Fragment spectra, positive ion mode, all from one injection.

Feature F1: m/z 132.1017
# above 50% of base peak
86.097 [C5H12N+]	132.102 [precursor]
# below 15%
87.100	100.990	113.965	122.028	129.048
What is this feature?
Tentatively Leucine, CC(C)CC(N)C(=O)O or a related isomer (C6H13NO2, [M+H]+). Class: Carboxylic acids and derivatives. Retention time: 4.2 min.
Structure candidates for C6H13NO2 [M+H]+, most likely first: Leucine, CC(C)CC(N)C(=O)O: 61%; Isoleucine, CCC(C)C(N)C(=O)O: 7%; not listed: 32%

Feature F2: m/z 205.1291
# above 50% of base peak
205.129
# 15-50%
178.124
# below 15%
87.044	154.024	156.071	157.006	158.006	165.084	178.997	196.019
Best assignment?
Best ion formula, uncertain: C10H18N2NaO+. Another ion of the same compound would help confirm this. Retention time: 4.4 min.

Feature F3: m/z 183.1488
# above 50% of base peak
156.139 [C9H18NO+]	183.148 [precursor]
# 15-50%
113.960	141.958	159.073	159.972
# below 15%
83.061 [C4H7N2+]	85.064 [C5H9O+]	90.977	97.971	120.957	125.030	131.005	131.975	145.038	169.060	173.000	174.977
What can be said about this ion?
Likely formula C10H18N2O ([M+H]+, ion C10H19N2O+). Retention time: 4.6 min.

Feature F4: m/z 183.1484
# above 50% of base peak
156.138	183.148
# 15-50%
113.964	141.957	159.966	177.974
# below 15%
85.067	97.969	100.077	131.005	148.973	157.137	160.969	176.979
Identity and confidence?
Likely formula C10H18N2O ([M+H]+, ion C10H19N2O+). Retention time: 4.6 min.

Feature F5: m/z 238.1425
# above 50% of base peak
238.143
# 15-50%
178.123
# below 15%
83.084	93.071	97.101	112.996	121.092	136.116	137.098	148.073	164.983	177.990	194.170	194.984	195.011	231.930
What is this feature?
Candidate ion formulas, none certain: C13H20NO3+ (score 0.24, explains 39%). Retention time: 5.0 min.

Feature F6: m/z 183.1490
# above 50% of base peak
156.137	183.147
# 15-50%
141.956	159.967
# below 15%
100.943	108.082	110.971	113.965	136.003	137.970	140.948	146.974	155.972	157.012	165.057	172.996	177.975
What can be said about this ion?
Composition C10H19N2O+; not identified further. A better scan would help confirm this. Retention time: 5.1 min.

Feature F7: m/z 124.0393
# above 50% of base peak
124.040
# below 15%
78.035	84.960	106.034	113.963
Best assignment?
Likely formula C6H5NO2 ([M+H]+, ion C6H6NO2+). Retention time: 5.2 min.

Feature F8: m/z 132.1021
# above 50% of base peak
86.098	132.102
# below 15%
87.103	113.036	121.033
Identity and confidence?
Best ion formula, uncertain: C6H14NO2+. A better scan would help confirm this. Retention time: 5.2 min.

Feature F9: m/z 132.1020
# above 50% of base peak
86.098 [C5H12N+]	132.102 [precursor]
# below 15%
83.009	87.101	88.020	90.055 [C3H8NO2+]	109.025	112.030	122.020	127.054
Identity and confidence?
Tentatively Leucine, CC(C)CC(N)C(=O)O or a related isomer (C6H13NO2, [M+H]+). Class: Carboxylic acids and derivatives. A better scan would help confirm this. Retention time: 5.3 min.
Structure candidates for C6H13NO2 [M+H]+, most likely first: Leucine, CC(C)CC(N)C(=O)O: 60%; Isoleucine, CCC(C)C(N)C(=O)O: 5%; not listed: 35%

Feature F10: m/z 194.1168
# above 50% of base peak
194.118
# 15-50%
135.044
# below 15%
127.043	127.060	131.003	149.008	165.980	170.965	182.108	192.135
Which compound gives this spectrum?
Best ion formula, uncertain: C11H16NO2+. A better scan would help confirm this. Retention time: 5.3 min.

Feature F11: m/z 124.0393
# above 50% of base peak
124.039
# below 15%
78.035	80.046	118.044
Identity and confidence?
Likely formula C6H5NO2 ([M+H]+, ion C6H6NO2+). Retention time: 5.3 min.

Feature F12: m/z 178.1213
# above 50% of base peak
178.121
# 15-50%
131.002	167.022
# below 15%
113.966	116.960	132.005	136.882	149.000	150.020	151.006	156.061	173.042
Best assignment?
Best ion formula, uncertain: C11H16NO+. A better scan would help confirm this. Retention time: 5.3 min.

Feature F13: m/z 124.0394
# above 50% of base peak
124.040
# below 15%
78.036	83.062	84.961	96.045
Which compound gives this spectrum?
Composition C6H6NO2+; not identified further. A better scan would help confirm this. Retention time: 5.5 min.

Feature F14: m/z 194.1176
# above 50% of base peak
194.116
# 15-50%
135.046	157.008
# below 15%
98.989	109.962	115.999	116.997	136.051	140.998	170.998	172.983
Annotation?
Best ion formula, uncertain: C11H16NO2+. A better scan would help confirm this. Retention time: 5.8 min.

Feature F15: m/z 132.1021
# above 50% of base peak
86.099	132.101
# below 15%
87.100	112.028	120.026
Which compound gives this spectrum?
Composition C6H14NO2+; not identified further. A better scan would help confirm this. Retention time: 5.9 min.

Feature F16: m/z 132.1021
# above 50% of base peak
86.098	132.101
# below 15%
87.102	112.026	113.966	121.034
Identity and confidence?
Composition C6H14NO2+; not identified further. A better scan would help confirm this. Retention time: 5.9 min.

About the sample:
Acquired on: maXis
Study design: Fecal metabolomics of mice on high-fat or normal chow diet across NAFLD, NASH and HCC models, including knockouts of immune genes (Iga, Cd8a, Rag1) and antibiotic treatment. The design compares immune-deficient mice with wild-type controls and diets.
Run type: blank
Method: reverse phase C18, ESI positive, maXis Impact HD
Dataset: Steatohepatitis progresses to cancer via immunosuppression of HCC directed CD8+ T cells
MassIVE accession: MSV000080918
